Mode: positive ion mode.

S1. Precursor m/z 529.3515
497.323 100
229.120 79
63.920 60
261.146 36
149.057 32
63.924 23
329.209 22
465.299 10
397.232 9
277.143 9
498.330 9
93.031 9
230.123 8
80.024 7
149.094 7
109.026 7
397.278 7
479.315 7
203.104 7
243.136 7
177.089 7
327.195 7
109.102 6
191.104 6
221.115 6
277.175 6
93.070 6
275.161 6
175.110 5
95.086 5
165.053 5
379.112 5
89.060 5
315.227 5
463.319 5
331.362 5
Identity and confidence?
Small ions: 109.102 C8H13+, 95.086 C7H11+, 93.070 C7H9+. It comes off at 6.8 min.

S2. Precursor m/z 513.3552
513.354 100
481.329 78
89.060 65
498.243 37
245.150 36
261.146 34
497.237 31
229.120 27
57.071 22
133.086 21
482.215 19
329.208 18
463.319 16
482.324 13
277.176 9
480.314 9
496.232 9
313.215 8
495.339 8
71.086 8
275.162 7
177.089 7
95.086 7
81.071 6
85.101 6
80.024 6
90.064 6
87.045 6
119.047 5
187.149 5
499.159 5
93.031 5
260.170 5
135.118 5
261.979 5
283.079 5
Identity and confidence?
Small ions: 95.086 C7H11+, 89.060 C4H9O2+, 87.045 C4H7O2+, 85.101 C6H13+. It comes off at 6.8 min.

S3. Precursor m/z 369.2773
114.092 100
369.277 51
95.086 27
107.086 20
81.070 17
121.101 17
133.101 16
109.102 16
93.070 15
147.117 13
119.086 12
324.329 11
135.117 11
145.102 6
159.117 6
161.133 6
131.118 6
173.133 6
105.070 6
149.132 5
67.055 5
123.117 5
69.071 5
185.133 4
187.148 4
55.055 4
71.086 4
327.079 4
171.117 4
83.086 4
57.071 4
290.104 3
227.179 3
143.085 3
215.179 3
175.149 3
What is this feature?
Small ions: 173.133 C13H17+, 161.133 C12H17+, 159.117 C12H15+, 147.117 C11H15+, 145.102 C11H13+, 135.117 C10H15+, 131.118 C6H15N2O+, 119.086 C9H11+, 114.092 C6H12NO+, 109.102 C8H13+, 107.086 C8H11+, 105.070 C8H9+, 95.086 C7H11+, 93.070 C7H9+, 81.070 C6H9+. It comes off at 6.8 min.

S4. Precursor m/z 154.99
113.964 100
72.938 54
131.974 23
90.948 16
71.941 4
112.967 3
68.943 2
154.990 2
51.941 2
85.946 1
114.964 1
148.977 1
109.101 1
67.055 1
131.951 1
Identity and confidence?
Likely inorganic or metal-containing ion. Estimated probability 0.80. It comes off at 6.8 min.

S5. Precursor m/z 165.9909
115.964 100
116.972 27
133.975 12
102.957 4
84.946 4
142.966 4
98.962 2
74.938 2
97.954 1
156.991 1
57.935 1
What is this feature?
Likely inorganic or metal-containing ion. Estimated probability 0.80. It comes off at 6.8 min.

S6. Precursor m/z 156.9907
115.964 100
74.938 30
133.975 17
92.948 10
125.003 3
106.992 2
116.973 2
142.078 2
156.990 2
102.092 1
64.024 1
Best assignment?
Likely inorganic or metal-containing ion. Estimated probability 0.80. It comes off at 6.9 min.

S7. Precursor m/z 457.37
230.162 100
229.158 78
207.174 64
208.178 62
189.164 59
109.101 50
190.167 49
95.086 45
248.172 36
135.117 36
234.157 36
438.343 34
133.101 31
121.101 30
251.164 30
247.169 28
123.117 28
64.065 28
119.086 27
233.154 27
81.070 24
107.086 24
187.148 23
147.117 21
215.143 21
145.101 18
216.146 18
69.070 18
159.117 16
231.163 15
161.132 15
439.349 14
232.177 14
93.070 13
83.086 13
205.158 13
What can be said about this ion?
Small ions: 161.132 C12H17+, 159.117 C12H15+, 147.117 C11H15+, 145.101 C11H13+, 135.117 C10H15+, 123.117 C9H15+, 119.086 C9H11+, 109.101 C8H13+, 107.086 C8H11+, 95.086 C7H11+, 93.070 C7H9+, 83.086 C6H11+, 81.070 C6H9+, 69.070 C5H9+. It comes off at 6.9 min.

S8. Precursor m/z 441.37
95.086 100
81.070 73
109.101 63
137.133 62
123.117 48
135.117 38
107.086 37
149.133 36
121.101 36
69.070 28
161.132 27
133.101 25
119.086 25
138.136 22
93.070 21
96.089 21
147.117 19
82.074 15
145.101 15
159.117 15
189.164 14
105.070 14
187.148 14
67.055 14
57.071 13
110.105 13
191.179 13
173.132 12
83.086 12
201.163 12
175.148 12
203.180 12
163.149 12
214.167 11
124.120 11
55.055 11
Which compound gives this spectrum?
Small ions: 173.132 C13H17+, 163.149 C12H19+, 161.132 C12H17+, 159.117 C12H15+, 149.133 C11H17+, 147.117 C11H15+, 145.101 C11H13+, 137.133 C10H17+, 135.117 C10H15+, 123.117 C9H15+, 119.086 C9H11+, 109.101 C8H13+, 107.086 C8H11+, 105.070 C8H9+, 95.086 C7H11+, 93.070 C7H9+, 83.086 C6H11+, 81.070 C6H9+, 69.070 C5H9+. It comes off at 6.9 min.

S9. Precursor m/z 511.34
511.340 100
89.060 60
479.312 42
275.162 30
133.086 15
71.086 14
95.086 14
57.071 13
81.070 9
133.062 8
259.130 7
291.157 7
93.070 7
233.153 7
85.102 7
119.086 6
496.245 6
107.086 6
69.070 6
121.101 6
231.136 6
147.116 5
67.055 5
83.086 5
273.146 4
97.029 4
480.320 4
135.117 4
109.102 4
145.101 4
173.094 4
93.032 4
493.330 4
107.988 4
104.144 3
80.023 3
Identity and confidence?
Small ions: 145.101 C11H13+, 135.117 C10H15+, 119.086 C9H11+, 109.102 C8H13+, 107.086 C8H11+, 97.029 C5H5O2+, 95.086 C7H11+, 93.070 C7H9+, 89.060 C4H9O2+, 85.102 C6H13+, 83.086 C6H11+, 81.070 C6H9+, 71.086 C5H11+, 69.070 C5H9+, 67.055 C5H7+. It comes off at 6.9 min.

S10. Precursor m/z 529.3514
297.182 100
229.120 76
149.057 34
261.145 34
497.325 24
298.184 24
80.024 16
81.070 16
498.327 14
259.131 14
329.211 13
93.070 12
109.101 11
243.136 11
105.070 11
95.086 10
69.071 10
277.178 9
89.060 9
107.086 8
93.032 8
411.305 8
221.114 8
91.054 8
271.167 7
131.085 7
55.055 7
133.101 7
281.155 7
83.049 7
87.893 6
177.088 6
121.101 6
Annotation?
Small ions: 109.101 C8H13+, 107.086 C8H11+, 105.070 C8H9+, 95.086 C7H11+, 93.070 C7H9+, 91.054 C7H7+, 89.060 C4H9O2+, 83.049 C5H7O+, 81.070 C6H9+. It comes off at 6.9 min.

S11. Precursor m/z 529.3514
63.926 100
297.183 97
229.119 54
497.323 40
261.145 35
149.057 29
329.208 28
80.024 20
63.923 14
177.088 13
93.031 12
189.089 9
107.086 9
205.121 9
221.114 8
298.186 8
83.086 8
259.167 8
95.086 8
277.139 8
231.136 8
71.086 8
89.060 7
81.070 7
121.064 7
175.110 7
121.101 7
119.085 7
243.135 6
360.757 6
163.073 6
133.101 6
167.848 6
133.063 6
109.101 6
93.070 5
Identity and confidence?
Small ions: 119.085 C9H11+, 109.101 C8H13+, 107.086 C8H11+, 95.086 C7H11+, 93.070 C7H9+, 89.060 C4H9O2+, 83.086 C6H11+, 81.070 C6H9+, 71.086 C5H11+. It comes off at 6.9 min.

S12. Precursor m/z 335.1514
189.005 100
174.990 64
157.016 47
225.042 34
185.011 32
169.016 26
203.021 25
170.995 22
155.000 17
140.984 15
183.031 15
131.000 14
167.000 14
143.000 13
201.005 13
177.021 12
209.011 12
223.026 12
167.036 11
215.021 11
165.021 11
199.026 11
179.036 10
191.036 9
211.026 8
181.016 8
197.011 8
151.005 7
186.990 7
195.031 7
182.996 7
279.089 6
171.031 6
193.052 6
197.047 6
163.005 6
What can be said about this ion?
Reads as nickel adduct ion (NiC16H27N3O+). Estimated probability 0.84. It comes off at 6.9 min.

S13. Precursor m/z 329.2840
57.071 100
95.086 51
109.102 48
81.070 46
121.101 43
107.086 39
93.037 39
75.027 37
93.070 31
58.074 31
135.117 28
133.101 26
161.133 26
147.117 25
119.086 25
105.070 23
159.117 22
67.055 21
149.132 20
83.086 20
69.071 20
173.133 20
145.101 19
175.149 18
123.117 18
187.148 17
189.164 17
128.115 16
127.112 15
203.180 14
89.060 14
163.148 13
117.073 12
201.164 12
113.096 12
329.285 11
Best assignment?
Small ions: 173.133 C13H17+, 163.148 C12H19+, 161.133 C12H17+, 159.117 C12H15+, 149.132 C11H17+, 147.117 C11H15+, 145.101 C11H13+, 135.117 C10H15+, 127.112 C8H15O+, 123.117 C9H15+, 119.086 C9H11+, 113.096 C7H13O+, 109.102 C8H13+, 107.086 C8H11+, 105.070 C8H9+, 95.086 C7H11+, 93.070 C7H9+, 89.060 C4H9O2+, 81.070 C6H9+. It comes off at 6.9 min.

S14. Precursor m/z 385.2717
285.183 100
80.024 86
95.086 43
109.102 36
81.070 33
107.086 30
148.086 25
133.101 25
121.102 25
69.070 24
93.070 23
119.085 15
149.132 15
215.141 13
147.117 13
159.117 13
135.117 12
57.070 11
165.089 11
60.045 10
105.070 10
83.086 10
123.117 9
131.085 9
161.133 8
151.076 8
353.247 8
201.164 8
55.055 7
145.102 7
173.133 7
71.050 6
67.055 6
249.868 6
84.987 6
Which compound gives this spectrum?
Small ions: 173.133 C13H17+, 161.133 C12H17+, 159.117 C12H15+, 151.076 C9H11O2+, 149.132 C11H17+, 147.117 C11H15+, 145.102 C11H13+, 135.117 C10H15+, 131.085 C10H11+, 123.117 C9H15+, 119.085 C9H11+, 109.102 C8H13+, 107.086 C8H11+, 105.070 C8H9+, 95.086 C7H11+, 93.070 C7H9+, 83.086 C6H11+, 81.070 C6H9+, 71.050 C4H7O+, 69.070 C5H9+, 67.055 C5H7+, 57.070 C4H9+. It comes off at 6.9 min.

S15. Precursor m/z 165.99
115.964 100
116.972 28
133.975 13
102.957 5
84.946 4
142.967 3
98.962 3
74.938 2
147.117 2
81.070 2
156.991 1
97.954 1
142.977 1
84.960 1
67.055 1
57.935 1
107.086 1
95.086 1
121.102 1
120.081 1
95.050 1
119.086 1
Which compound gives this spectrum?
Likely inorganic or metal-containing ion. Estimated probability 0.80. It comes off at 6.9 min.

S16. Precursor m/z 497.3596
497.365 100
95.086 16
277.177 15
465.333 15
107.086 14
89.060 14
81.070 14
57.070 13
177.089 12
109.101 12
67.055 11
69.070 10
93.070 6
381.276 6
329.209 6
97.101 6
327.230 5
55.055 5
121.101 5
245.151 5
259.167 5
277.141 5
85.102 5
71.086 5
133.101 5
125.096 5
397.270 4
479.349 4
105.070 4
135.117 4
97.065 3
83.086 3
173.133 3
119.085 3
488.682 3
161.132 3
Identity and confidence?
Small ions: 173.133 C13H17+, 135.117 C10H15+, 125.096 C8H13O+, 119.085 C9H11+, 109.101 C8H13+, 107.086 C8H11+, 105.070 C8H9+, 97.101 C7H13+, 97.065 C6H9O+, 95.086 C7H11+, 93.070 C7H9+, 89.060 C4H9O2+, 85.102 C6H13+, 83.086 C6H11+, 81.070 C6H9+, 71.086 C5H11+, 69.070 C5H9+, 55.055 C4H7+. It comes off at 6.9 min.

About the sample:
Organism or sample type: Euphorbiaceae
MS platform: Q-Exactive Plus
Preparation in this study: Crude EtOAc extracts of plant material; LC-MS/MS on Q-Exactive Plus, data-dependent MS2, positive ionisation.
Sample: material: plant crude extract; setting: New Caledonia; method: Q-Exactive Plus, ddMS2, positive mode; extract: ethyl acetate
Project: New Caledonian Euphorbiaceae part2
MassIVE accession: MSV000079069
